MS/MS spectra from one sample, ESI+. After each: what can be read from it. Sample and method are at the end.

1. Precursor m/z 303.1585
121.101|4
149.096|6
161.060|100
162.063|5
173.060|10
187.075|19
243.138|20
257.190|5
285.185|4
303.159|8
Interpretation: C18H23O4+; most likely C18H22O4 as [M+H]+. No structure assigned. Retention time: 5.1 min.
Ranked candidates for C18H22O4 [M+H]+: COC(=O)C1(C)CCCC2(C)c3ccc(O)cc3C(=O)CC12, p=10%; COC(=O)C1(C)CCCC2(C)c3cc(O)c(O)cc3C=CC12, p=8%; COC(=O)C1(C)CCCC2(C)c3cc(O)ccc3C(=O)CC12 (in silico), p=3%; none of these, p=79%
Annotated peaks: 149.096 C10H13O+; 161.060 C10H9O2+; 173.060 C11H9O2+; 187.075 C12H11O2+; 243.138 C16H19O2+ (C2H4O2 lost); 303.159 C18H23O4+ (precursor)

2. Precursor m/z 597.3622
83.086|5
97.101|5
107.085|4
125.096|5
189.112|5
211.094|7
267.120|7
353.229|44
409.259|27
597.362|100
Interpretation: C30H54NaO10+; most likely C30H54O10 as [M+Na]+. No structure assigned. Retention time: 5.1 min.
Annotated peaks: 83.086 C6H11+; 97.101 C7H13+; 107.085 C8H11+; 125.096 C8H13O+; 189.112 C9H17O4+; 211.094 C9H16NaO4+; 267.120 C12H20NaO5+; 353.229 C18H34NaO5+; 409.259 C23H37O6+; 597.362 C30H54NaO10+ (precursor)

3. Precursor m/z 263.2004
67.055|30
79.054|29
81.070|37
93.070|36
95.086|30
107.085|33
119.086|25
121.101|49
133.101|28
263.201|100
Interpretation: Tentatively the lipid FA 17:3;O (C17H28O3, [M+H-H2O]+). Retention time: 5.1 min.
Annotated peaks: 67.055 C5H7+; 79.054 C6H7+; 81.070 C6H9+; 93.070 C7H9+; 95.086 C7H11+; 107.085 C8H11+; 119.086 C9H11+; 121.101 C9H13+; 133.101 C10H13+; 263.201 C17H27O2+ (precursor)

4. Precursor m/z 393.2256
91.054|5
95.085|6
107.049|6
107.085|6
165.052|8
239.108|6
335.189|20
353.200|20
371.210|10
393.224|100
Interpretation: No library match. No confident formula. Low-mass fragments fit 107.085 C8H11+, 107.049 C7H7O+, 95.085 C7H11+, 91.054 C7H7+. Retention time: 5.2 min.

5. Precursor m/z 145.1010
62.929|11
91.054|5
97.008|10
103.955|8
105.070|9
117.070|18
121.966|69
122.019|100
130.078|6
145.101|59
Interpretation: Best ion formula, uncertain: C11H13+. Possibly formed in the source. Much of the strong signal is not assigned to this ion. Retention time: 5.2 min.

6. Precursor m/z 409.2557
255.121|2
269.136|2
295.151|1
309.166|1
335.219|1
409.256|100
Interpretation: Best ion formula, uncertain: C21H38NaO6+. Retention time: 5.2 min.
Annotated peaks: 255.121 C11H20NaO5+; 269.136 C12H22NaO5+; 295.151 C14H24NaO5+; 309.166 C15H26NaO5+; 335.219 C18H32NaO4+ (C3H6O2 lost); 409.256 C21H38NaO6+ (precursor)

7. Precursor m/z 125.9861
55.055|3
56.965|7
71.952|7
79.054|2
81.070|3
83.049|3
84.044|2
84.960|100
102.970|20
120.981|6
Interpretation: Probably not a sample metabolite as such: calcium adduct ion, CaC3H4NO2+. Retention time: 5.2 min.

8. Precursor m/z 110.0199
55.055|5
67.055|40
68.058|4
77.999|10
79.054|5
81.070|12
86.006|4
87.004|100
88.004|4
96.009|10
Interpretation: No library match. No confident formula. Retention time: 5.2 min.

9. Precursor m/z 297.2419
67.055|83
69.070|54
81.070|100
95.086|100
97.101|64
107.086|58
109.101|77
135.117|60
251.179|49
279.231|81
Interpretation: Tentatively the lipid FA 18:1;O2 (C18H34O4, [M+H-H2O]+). Retention time: 5.2 min.
Annotated peaks: 67.055 C5H7+; 69.070 C5H9+; 81.070 C6H9+; 95.086 C7H11+; 97.101 C7H13+; 107.086 C8H11+; 109.101 C8H13+; 135.117 C10H15+; 279.231 C18H31O2+ (H2O lost)

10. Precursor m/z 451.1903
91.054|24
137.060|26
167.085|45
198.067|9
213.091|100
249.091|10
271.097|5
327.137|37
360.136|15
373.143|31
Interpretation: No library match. Ranked ion formulas (unconfirmed): C30H27O4+ (score 0.78, explains 94%). Assuming C30H27O4+: fragments: 373.143 C24H21O4+, 327.137 C23H19O2+, 271.097 C16H15O4+, 249.091 C17H13O2+, 213.091 C14H13O2+, 167.085 C13H11+, 137.060 C8H9O2+, 91.054 C7H7+. Neutral losses: C6H6 to 373.143. Retention time: 5.2 min.

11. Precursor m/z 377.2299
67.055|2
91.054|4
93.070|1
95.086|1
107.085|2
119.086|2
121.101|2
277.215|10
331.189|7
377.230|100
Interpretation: Best ion formula, uncertain: C20H34NaO5+. Retention time: 5.2 min.
Annotated peaks: 67.055 C5H7+; 91.054 C7H7+; 93.070 C7H9+; 95.086 C7H11+; 107.085 C8H11+; 119.086 C9H11+; 121.101 C9H13+; 277.215 C18H29O2+; 331.189 C18H28NaO4+ (C2H6O lost); 377.230 C20H34NaO5+ (precursor)

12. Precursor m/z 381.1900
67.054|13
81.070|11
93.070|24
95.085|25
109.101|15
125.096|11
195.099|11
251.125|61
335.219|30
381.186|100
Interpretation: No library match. No confident formula. Low-mass fragments fit 109.101 C8H13+, 95.085 C7H11+, 93.070 C7H9+, 81.070 C6H9+, 67.054 C5H7+. Retention time: 5.2 min.

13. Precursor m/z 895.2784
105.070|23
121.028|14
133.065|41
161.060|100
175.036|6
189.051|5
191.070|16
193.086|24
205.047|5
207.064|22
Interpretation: C46H48NaO17+; most likely C46H48O17 as [M+Na]+. No structure assigned. Retention time: 5.2 min.
Annotated peaks: 105.070 C8H9+; 121.028 C7H5O2+; 133.065 C9H9O+; 161.060 C10H9O2+; 175.036 C8H8NaO3+; 191.070 C11H11O3+; 193.086 C11H13O3+; 205.047 C9H10NaO4+; 207.064 C11H11O4+

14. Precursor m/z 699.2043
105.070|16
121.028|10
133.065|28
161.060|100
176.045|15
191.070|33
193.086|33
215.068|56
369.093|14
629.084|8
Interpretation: Tentatively COc1cc(C(O)C(COC(=O)c2ccc(O)cc2)Oc2c(OC)cc(C=CCOC(=O)c3ccc(O)cc3)cc2OC)cc(OC)c1O or a related isomer (C36H36O13, [M+Na]+). Likely class: Furanoid lignans. Retention time: 5.2 min.
Ranked candidates for C36H36O13 [M+Na]+: COc1cc(C(O)C(COC(=O)c2ccc(O)cc2)Oc2c(OC)cc(C=CCOC(=O)c3ccc(O)cc3)cc2OC)cc(OC)c1O, p=25%; Quiquelignan f, COc1ccc(C(O)C(COC(=O)c2ccc(O)cc2)Oc2c(OC)cc(C=CCOC(=O)c3ccc(O)cc3)cc2OC)c(OC)c1O, p=10%; none of these, p=65%
Annotated peaks: 105.070 C8H9+; 121.028 C7H5O2+; 133.065 C9H9O+; 161.060 C10H9O2+; 176.045 C8H9NaO3+•; 191.070 C11H11O3+; 193.086 C11H13O3+; 215.068 C11H12NaO3+

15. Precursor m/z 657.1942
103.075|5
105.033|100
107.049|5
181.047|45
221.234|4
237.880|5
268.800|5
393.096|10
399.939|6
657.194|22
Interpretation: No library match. Ranked ion formulas (unconfirmed): C34H34NaO12+ (score 0.42, explains 69%). Retention time: 5.2 min.

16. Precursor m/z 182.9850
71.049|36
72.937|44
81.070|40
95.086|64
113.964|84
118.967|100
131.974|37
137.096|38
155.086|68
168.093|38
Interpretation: Likely inorganic or metal-containing ion. A better scan would help confirm this. Retention time: 5.2 min.

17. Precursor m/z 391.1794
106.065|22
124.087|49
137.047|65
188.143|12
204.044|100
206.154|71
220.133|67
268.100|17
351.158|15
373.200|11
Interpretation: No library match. Ranked ion formulas (unconfirmed): C19H27N4O3S+ (score 0.34, explains 92%). Low-mass fragments fit 124.087 C6H10N3+, 106.065 C7H8N+. Retention time: 5.2 min.

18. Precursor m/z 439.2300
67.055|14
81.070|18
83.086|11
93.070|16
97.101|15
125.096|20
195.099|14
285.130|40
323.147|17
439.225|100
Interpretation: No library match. No confident formula. Low-mass fragments fit 125.096 C8H13O+, 97.101 C7H13+, 93.070 C7H9+, 83.086 C6H11+, 81.070 C6H9+, 67.055 C5H7+. Retention time: 5.2 min.

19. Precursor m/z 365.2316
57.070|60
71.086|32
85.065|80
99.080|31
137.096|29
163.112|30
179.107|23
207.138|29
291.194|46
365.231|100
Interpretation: Best ion formula, uncertain: C21H33O5+. A better scan would help confirm this. Retention time: 5.3 min.
Annotated peaks: 57.070 C4H9+; 71.086 C5H11+; 85.065 C5H9O+; 99.080 C6H11O+; 137.096 C9H13O+; 163.112 C11H15O+; 179.107 C11H15O2+; 207.138 C13H19O2+; 291.194 C18H27O3+ (C3H6O2 lost); 365.231 C21H33O5+ (precursor)

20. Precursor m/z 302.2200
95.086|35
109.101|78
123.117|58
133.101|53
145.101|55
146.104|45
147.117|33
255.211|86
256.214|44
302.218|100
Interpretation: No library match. No confident formula. Neutral losses: CH2O2 to 256.214. Low-mass fragments fit 147.117 C11H15+, 133.101 C10H13+, 123.117 C9H15+, 109.101 C8H13+, 95.086 C7H11+. Retention time: 5.3 min.

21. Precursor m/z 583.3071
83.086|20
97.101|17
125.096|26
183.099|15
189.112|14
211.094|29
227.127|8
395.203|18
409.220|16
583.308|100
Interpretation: Best ion formula, uncertain: C28H48NaO11+. Retention time: 5.3 min.
Annotated peaks: 83.086 C6H11+; 97.101 C7H13+; 125.096 C8H13O+; 183.099 C8H16NaO3+; 189.112 C9H17O4+; 211.094 C9H16NaO4+; 227.127 C12H19O4+; 395.203 C19H32NaO7+; 409.220 C20H34NaO7+; 583.308 C28H48NaO11+ (precursor)

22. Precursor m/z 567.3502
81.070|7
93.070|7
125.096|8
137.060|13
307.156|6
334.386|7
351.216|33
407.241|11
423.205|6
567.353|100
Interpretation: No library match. Ranked ion formulas (unconfirmed): C29H52NaO9+ (score 0.38, explains 67%). Low-mass fragments fit 137.060 C8H9O2+, 125.096 C8H13O+, 93.070 C7H9+, 81.070 C6H9+. Retention time: 5.3 min.

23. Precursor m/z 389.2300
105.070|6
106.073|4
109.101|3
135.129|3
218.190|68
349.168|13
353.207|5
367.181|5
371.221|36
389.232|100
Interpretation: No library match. No confident formula. Neutral losses: H2O to 371.221. Low-mass fragments fit 105.070 C8H9+. Retention time: 5.3 min.

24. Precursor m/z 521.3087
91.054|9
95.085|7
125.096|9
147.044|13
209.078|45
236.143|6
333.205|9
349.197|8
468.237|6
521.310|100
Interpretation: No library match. No confident formula. Low-mass fragments fit 125.096 C8H13O+, 95.085 C7H11+, 91.054 C7H7+. Retention time: 5.3 min.

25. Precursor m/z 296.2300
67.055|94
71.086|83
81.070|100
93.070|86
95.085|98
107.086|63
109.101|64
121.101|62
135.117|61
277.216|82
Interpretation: Tentatively the lipid FA 18:3;O (C18H30O3, [M+H]+). The selected precursor is its M+1 isotope peak. Retention time: 5.3 min.

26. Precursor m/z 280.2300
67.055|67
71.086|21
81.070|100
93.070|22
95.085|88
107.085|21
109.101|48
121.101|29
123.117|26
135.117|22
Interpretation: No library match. No confident formula. Low-mass fragments fit 71.086 C5H11+, 67.055 C5H7+. Retention time: 5.4 min.

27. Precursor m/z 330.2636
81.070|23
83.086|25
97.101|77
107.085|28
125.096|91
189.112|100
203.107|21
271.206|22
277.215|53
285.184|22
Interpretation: C18H36NO4+; most likely C18H32O4 as [M+NH4]+. No structure assigned. Retention time: 5.4 min.
Annotated peaks: 81.070 C6H9+; 83.086 C6H11+; 97.101 C7H13+; 107.085 C8H11+; 125.096 C8H13O+; 189.112 C9H17O4+; 277.215 C18H29O2+ (2 H2O + NH3 lost)

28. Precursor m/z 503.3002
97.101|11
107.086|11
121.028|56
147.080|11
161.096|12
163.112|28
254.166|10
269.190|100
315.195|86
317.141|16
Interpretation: C29H43O7+; most likely C29H42O7 as [M+H]+. No structure assigned. Retention time: 5.4 min.
Ranked candidates for C29H42O7 [M+H]+: CC(C)C1=CC2CC3(C=O)C4CCC(C)C4CC2(COC2CC4OC(C)(C)OC4C(C)O2)C13C(=O)O, p=13%; CC(C)C1=CC2CC3(C=O)C4CCC(C)C4CC2(COC2OC(C)C4OCC(C)C4C2O)C13C(=O)O, p=7%; CCCOC1C(C)OC(OCC23CC4C(C)CCC4C4(C=O)CC2C=C(C(C)C)C43C(=O)O)C2OC12, p=4%; none of these, p=76%
Annotated peaks: 97.101 C7H13+; 107.086 C8H11+; 121.028 C7H5O2+; 147.080 C10H11O+; 161.096 C11H13O+; 163.112 C11H15O+; 269.190 C19H25O+; 315.195 C20H27O3+

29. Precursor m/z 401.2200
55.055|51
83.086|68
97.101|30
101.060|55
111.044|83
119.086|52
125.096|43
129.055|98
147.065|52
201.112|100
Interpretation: Possibly a dimer of the ion at 201.112. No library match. No confident formula. Low-mass fragments fit 147.065 C6H11O4+, 129.055 C6H9O3+, 125.096 C8H13O+, 119.086 C9H11+, 111.044 C6H7O2+, 101.060 C5H9O2+, 97.101 C7H13+, 83.086 C6H11+, 55.055 C4H7+. Retention time: 5.4 min.

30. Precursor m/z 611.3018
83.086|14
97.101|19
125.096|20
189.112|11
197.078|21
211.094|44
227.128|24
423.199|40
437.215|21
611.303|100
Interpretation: Best ion formula, uncertain: C29H48NaO12+. Retention time: 5.4 min.
Annotated peaks: 83.086 C6H11+; 97.101 C7H13+; 125.096 C8H13O+; 189.112 C9H17O4+; 197.078 C8H14NaO4+; 211.094 C9H16NaO4+; 227.128 C12H19O4+; 423.199 C20H32NaO8+; 437.215 C21H34NaO8+; 611.303 C29H48NaO12+ (precursor)

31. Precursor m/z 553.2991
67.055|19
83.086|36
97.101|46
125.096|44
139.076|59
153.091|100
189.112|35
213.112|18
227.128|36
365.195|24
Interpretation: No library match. Ranked ion formulas (unconfirmed): C29H45O10+ (score 0.49, explains 100%). Low-mass fragments fit 139.076 C8H11O2+, 125.096 C8H13O+, 97.101 C7H13+, 83.086 C6H11+, 67.055 C5H7+. Retention time: 5.4 min.

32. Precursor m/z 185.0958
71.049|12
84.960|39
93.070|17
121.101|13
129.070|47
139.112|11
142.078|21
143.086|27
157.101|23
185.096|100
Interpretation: Best ion formula, uncertain: C13H13O+. Another ion of the same compound would help confirm this. Retention time: 5.4 min.
Annotated peaks: 71.049 C4H7O+; 93.070 C7H9+ (C6H4O lost); 129.070 C10H9+ (C3H4O lost); 142.078 C11H10+•; 143.086 C11H11+ (C2H2O lost); 157.101 C12H13+ (CO lost); 185.096 C13H13O+ (precursor)

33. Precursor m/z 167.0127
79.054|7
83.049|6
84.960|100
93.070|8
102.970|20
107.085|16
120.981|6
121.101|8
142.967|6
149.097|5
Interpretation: Likely inorganic or metal-containing ion. A better scan would help confirm this. Retention time: 5.5 min.

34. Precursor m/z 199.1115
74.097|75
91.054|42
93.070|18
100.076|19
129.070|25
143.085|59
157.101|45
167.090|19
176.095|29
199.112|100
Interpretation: The ion is C14H15O+. Retention time: 5.5 min.
Annotated peaks: 91.054 C7H7+; 93.070 C7H9+; 129.070 C10H9+ (C4H6O lost); 143.085 C11H11+ (C3H4O lost); 157.101 C12H13+ (C2H2O lost); 199.112 C14H15O+ (precursor)

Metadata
Source given for the study: C57BL/6N
Acquired on: Q Exactive
Method: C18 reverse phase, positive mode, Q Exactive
Extract: methanol-water (1:1)
Material: rodent bedding
Latitude and longitude as deposited: 42.06 N, 87.67 W
Time: surgery
Project: ONR Primary - Stool
Tags: sleep, GNPS, ONR, Stool, Metabolomics
